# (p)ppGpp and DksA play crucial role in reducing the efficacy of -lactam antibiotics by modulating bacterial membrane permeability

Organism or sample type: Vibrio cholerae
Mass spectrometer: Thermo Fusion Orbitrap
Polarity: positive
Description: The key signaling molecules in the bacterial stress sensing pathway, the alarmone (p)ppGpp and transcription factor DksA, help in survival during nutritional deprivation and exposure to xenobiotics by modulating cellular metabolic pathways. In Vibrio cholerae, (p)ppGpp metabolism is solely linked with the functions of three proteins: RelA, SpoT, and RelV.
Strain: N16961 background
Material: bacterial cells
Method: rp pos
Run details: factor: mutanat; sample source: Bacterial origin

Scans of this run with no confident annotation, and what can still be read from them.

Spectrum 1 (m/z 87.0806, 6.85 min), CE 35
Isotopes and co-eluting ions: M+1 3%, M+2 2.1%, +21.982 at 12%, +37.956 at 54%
> 33 %:
69.070 [C5H9+ loss of H2O]
8–33 %:
54.828 63.246 65.872 82.822
Identity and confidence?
Composition C5H11O+; not identified further. A better scan would help confirm this. Confidence 0.98.
Candidates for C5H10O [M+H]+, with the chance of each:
- Cyclopentanol, OC1CCCC1: 10%
- 2-methyl-3-buten-2-ol, C=CC(C)(C)O: 4%
- other: 86%

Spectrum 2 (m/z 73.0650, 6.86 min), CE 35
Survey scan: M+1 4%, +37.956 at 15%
> 33 %:
55.054 [C4H7+ loss of H2O] 57.680 58.805 73.065 [C4H9O+ (precursor)]
What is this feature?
Composition C4H9O+; not identified further. A better scan would help confirm this. Confidence 0.98.
Candidates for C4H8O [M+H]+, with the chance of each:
- 2-methylpropanal, CC(C)C=O: 13%
- Butanone, CCC(C)=O: 6%
- Butanal, CCCC=O: 3%
- other: 78%

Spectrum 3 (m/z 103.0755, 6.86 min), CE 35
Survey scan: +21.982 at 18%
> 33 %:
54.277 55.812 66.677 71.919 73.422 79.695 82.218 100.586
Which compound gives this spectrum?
Best ion formula, uncertain: C5H11O2+. A better scan would help confirm this. Some main peaks are unassigned, so the spectrum may be mixed.

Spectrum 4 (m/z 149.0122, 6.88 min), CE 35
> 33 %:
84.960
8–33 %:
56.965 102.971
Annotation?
Likely calcium adduct ion: CaC3H9O4+. Confidence 0.96. The spectrum may be mixed.

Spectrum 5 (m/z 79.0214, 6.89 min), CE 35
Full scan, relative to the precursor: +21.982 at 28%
> 33 %:
63.998 79.022 [C2H7OS+ (precursor)]
8–33 %:
61.011 [C2H5S+ loss of H2O]
≤ 8 %:
50.401 50.594 62.019 62.613
Which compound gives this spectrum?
Dimethyl sulfoxide, C[S+](C)[O-]; C2H6OS, [M+H]+. No standard was run. Confidence 0.90.
Candidates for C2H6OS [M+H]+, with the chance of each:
- Dimethyl sulfoxide, C[S+](C)[O-]: 90%
- other: 10%

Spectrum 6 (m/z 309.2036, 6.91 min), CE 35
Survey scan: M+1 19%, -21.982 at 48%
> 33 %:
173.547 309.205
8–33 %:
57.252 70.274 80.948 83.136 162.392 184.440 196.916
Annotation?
Composition C16H30NaO4+; not identified further. This ion alone may not settle the call. Some main peaks are unassigned, so the spectrum may be mixed.

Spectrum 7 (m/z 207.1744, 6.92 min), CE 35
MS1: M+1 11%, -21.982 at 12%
> 33 %:
69.070 [C5H9+ loss of C9H14O] 73.065 [C4H9O+ loss of C10H14] 109.101 [C8H13+ loss of C6H10O] 119.086 [C9H11+ loss of C5H12O] 137.096 [C9H13O+ loss of C5H10] 207.175 [C14H23O+ (precursor)]
8–33 %:
73.029 73.906 77.073 85.065 [C5H9O+ loss of C9H14] 95.016 100.879 189.163 201.255
Annotation?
Best ion formula, uncertain: C14H23O+. Confidence 0.89.
Candidates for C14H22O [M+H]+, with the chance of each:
- CC1=CC2(C=CC(C)O2)C(C(C)C)CC1: 19%
- 2,4,6-trimethyl-6-(3-methylbut-2-enyl)cyclohex-2-en-1-one, CC(C)=CCC1(C)CC(C)C=C(C)C1=O: 10%
- 2-ethyl-2,7,8-trimethyl-3,4,8,8a-tetrahydrochromene, CCC1(C)CCC2=CC=C(C)C(C)C2O1: 6%
- CC=C(C)CC1C=C(C)CC(C)(C=O)C1: 4%
- other: 61%

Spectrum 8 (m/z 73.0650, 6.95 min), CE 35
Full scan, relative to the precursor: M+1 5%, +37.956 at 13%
> 33 %:
55.054 [C4H7+ loss of H2O] 55.964 73.065 [C4H9O+ (precursor)]
8–33 %:
53.447 69.579
What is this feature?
Ion C4H9O+, likely [M+H]+ of C4H8O; structure open. Class: Organooxygen compounds. A better scan would help confirm this. Confidence 0.88.
Candidates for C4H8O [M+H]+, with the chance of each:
- Butanone, CCC(C)=O: 42%
- 2-methylpropanal, CC(C)C=O: 10%
- other: 48%

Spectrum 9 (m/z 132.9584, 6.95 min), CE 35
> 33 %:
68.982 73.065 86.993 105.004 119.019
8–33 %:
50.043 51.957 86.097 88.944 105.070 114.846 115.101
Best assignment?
No formula scored well. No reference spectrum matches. The spectrum may be mixed.

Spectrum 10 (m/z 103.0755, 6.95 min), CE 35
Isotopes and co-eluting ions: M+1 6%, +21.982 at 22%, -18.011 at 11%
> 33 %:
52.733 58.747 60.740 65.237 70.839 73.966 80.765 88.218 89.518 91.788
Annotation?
Best ion formula, uncertain: C5H11O2+. A better scan would help confirm this. Some main peaks are unassigned, so the spectrum may be mixed.

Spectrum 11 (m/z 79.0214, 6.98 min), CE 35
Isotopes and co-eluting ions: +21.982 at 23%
> 33 %:
63.998 79.022 [C2H7OS+ (precursor)]
8–33 %:
61.011 [C2H5S+ loss of H2O]
≤ 8 %:
51.491 52.718 53.722 54.144 73.330 74.100
Identity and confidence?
Likely Dimethyl sulfoxide, C[S+](C)[O-] or a close isomer (C2H6OS, [M+H]+). Class: Sulfoxides. Confidence 0.84.
Candidates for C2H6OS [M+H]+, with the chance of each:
- Dimethyl sulfoxide, C[S+](C)[O-]: 39%
- 2-Mercaptoethanol, OCCS: 13%
- other: 48%

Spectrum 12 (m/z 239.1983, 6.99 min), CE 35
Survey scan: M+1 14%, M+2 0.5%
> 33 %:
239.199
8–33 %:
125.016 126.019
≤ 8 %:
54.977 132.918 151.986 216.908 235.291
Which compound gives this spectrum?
Likely siloxane background ion. A better scan would help confirm this. Confidence 0.93.

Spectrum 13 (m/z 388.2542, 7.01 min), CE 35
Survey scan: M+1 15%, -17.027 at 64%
> 33 %:
89.060 [C4H9O2+] 107.967 133.087 [C6H13O3+] 371.230 [C16H35O9+ loss of NH3]
8–33 %:
73.047 244.830 356.072
Annotation?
Tentatively Octaethylene glycol, OCCOCCOCCOCCOCCOCCOCCOCCO (C16H34O9, [M+NH4]+). Class: Organooxygen compounds. Confidence 0.64.
Candidates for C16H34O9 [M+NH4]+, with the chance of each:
- Octaethylene glycol, OCCOCCOCCOCCOCCOCCOCCOCCO: 64%
- other: 36%

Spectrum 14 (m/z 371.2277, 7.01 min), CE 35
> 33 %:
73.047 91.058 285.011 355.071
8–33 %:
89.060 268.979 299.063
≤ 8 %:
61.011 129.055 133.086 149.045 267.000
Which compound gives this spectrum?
Likely siloxane background ion. Confidence 0.95. The spectrum may be mixed.

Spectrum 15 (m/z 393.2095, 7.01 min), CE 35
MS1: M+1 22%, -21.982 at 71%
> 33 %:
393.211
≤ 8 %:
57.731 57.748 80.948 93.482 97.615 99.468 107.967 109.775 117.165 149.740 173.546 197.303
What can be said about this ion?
Best ion formula, uncertain: C16H34NaO9+. This ion alone may not settle the call.

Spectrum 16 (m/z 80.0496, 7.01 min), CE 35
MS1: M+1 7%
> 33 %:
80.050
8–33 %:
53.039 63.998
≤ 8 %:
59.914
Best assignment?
Best ion formula, uncertain: C5H6N+.

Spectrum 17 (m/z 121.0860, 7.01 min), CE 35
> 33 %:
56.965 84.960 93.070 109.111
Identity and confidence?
Best ion formula, uncertain: C5H13O3+. Some main peaks are unassigned, so the spectrum may be mixed. The spectrum may be mixed.

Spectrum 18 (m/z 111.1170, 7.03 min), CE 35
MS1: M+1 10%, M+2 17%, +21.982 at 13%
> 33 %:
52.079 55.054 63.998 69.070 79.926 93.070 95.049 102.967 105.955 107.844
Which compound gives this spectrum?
Composition C8H15+; not identified further. Some main peaks are unassigned, so the spectrum may be mixed.

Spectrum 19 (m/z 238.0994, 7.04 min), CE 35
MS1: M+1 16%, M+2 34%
> 33 %:
125.016 [C7H6Cl+ chlorobenzyl] 207.058 [C12H12ClO+ loss of CH5N] 220.090 [C13H15ClN+ loss of H2O]
8–33 %:
73.047 127.065 139.154 159.023 164.163 179.062 [C11H12Cl+ loss of C2H5NO] 221.231
What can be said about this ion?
Likely Ketamine, CNC1(c2ccccc2Cl)CCCCC1=O (C13H16ClNO, [M+H]+). Class: Benzene and substituted derivatives. Confidence 0.86.
Candidates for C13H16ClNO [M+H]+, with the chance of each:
- Ketamine, CNC1(c2ccccc2Cl)CCCCC1=O: 86%
- other: 14%
